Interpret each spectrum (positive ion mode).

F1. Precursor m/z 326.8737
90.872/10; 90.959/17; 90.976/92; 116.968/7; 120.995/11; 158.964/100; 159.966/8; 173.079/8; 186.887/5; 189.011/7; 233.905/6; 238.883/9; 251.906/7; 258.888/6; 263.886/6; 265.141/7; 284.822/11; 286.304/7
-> Likely inorganic or metal-containing ion. Retention time: 9.3 min.

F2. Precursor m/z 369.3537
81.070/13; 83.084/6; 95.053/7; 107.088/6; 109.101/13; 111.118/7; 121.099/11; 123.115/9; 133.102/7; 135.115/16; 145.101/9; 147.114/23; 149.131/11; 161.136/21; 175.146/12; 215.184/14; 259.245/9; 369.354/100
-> Ion formula probably C27H45+. Retention time: 9.5 min.

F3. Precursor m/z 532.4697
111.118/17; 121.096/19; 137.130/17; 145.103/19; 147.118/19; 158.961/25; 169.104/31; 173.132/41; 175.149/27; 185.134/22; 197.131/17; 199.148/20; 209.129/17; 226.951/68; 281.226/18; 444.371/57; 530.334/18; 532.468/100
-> Composition C32H63NNaO3+; not identified further. This ion alone may not settle the call. Retention time: 9.2 min.

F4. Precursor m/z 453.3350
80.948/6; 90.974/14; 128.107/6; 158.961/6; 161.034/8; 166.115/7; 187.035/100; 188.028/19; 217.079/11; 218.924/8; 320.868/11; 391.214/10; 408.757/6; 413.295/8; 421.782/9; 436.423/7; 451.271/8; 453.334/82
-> Ion formula probably C30H45O3+. This scan alone may not settle the call. Some main peaks are unassigned, so the spectrum may be mixed. Retention time: 9.1 min.

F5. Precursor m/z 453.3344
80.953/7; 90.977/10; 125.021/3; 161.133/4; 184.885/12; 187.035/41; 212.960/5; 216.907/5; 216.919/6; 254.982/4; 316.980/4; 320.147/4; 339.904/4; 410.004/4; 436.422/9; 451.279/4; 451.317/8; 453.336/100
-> Ion formula probably C30H45O3+. This scan alone may not settle the call. Retention time: 9.1 min.

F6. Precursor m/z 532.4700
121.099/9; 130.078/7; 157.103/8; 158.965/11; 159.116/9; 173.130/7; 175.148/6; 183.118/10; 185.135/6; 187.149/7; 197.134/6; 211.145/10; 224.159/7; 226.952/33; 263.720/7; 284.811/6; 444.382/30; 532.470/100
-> Ion formula probably C32H63NNaO3+. This ion alone may not settle the call. Retention time: 9.2 min.

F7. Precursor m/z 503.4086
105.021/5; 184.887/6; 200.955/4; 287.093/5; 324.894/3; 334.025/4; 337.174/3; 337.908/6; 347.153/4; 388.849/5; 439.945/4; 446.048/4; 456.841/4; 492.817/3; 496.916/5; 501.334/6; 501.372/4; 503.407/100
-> Composition C30H56NaO4+; not identified further. This ion alone may not settle the call. Retention time: 9.2 min.

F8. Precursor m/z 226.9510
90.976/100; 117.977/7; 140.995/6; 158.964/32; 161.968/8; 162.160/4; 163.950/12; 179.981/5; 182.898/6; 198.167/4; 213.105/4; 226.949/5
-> Probably not a sample metabolite as such: salt cluster ion, C3H3O6Na4+. This scan alone may not settle the call. Retention time: 9.1 min.

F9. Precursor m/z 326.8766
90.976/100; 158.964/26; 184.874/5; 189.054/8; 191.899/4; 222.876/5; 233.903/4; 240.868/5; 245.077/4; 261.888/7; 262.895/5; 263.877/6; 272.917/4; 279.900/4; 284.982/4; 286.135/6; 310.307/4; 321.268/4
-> Probably not a sample metabolite as such: salt cluster ion, C2H4O4Cl2F3Na3K+. This scan alone may not settle the call. Retention time: 9.3 min.

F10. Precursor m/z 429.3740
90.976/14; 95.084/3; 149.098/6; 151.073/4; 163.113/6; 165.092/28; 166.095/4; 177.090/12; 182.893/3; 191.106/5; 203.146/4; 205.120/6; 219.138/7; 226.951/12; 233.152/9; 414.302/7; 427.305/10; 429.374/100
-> Composition C29H49O2+; not identified further. Retention time: 9.1 min.

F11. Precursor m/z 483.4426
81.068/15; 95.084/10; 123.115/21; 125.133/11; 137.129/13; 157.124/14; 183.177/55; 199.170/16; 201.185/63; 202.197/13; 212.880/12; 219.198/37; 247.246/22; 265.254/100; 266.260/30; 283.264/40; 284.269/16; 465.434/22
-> Composition C30H59O4+; not identified further. This scan alone may not settle the call. Retention time: 9.5 min.
Peak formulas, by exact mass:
283.264 C18H35O2+
265.254 C18H33O+
201.185 C12H25O2+
199.170 C12H23O2+
157.124 C9H17O2+
125.133 C9H17+
Possible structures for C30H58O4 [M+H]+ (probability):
12-dodecanoyloxyoctadecanoic acid, CCCCCCCCCCCC(=O)OC(CCCCCC)CCCCCCCCCCC(=O)O, p=5%
13-dodecanoyloxyoctadecanoic acid, CCCCCCCCCCCC(=O)OC(CCCCC)CCCCCCCCCCCC(=O)O, p=4%
11-dodecanoyloxyoctadecanoic acid, CCCCCCCCCCCC(=O)OC(CCCCCCC)CCCCCCCCCC(=O)O, p=3%
10-dodecanoyloxyoctadecanoic acid, CCCCCCCCCCCC(=O)OC(CCCCCCCC)CCCCCCCCC(=O)O, p=3%
other, p=85%

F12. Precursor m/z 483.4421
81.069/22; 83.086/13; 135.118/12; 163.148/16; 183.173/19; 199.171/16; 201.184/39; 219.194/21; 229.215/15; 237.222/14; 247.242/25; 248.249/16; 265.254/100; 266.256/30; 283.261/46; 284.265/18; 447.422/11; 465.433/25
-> [M+H]+ of C30H58O4; a weak lead is 12-dodecanoyloxyoctadecanoic acid, CCCCCCCCCCCC(=O)OC(CCCCCC)CCCCCCCCCCC(=O)O or something close to it. Class: Fatty Acyls. Retention time: 9.5 min.
Peak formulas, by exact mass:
465.433 C30H57O3+ (loss of H2O)
447.422 C30H55O2+ (loss of 2 H2O)
283.261 C18H35O2+
265.254 C18H33O+
247.242 C18H31+
237.222 C16H29O+
229.215 C14H29O2+
201.184 C12H25O2+
199.171 C12H23O2+
183.173 C12H23O+
163.148 C12H19+
83.086 C6H11+
81.069 C6H9+
Possible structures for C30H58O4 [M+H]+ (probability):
FAHFA 30:0, CCCCCCCCCCCC(=O)OC(CCCCCCCCC)CCCCCCCC(=O)O, p=10%
12-dodecanoyloxyoctadecanoic acid, CCCCCCCCCCCC(=O)OC(CCCCCC)CCCCCCCCCCC(=O)O, p=10%
10-dodecanoyloxyoctadecanoic acid, CCCCCCCCCCCC(=O)OC(CCCCCCCC)CCCCCCCCC(=O)O, p=4%
other, p=76%

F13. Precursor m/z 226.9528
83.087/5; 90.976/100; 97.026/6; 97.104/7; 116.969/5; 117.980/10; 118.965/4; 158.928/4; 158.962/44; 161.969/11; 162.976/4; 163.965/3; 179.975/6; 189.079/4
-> Likely inorganic or metal-containing ion. Retention time: 9.3 min.

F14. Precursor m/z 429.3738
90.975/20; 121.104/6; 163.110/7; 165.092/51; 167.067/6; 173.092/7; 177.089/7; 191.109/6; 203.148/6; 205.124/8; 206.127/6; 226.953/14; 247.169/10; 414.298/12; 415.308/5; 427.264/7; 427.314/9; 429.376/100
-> Composition C29H49O2+; not identified further. Retention time: 9.1 min.

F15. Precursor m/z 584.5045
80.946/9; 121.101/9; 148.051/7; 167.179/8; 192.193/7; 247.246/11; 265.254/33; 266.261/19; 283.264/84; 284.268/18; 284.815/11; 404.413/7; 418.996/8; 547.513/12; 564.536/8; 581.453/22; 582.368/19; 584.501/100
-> Tentatively the lipid Cer 36:3;O2 (C36H67NO3, [M+Na]+). This ion alone may not settle the call. Retention time: 9.3 min.
Peak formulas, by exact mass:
584.501 C36H67NNaO3+ (precursor)
283.264 C18H35O2+
265.254 C18H33O+
167.179 C12H23+
121.101 C9H13+

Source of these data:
Source: Homo sapiens
Acquired on: impact
Preparation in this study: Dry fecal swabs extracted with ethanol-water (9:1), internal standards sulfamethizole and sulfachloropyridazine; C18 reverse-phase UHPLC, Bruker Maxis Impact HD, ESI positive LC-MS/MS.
This injection: time: day 2; material: feces; method: C18 reverse phase, ESI positive, Maxis Impact HD; extract: ethanol-water (9:1); clinical group: healthy
Study: Malawi Legume Study
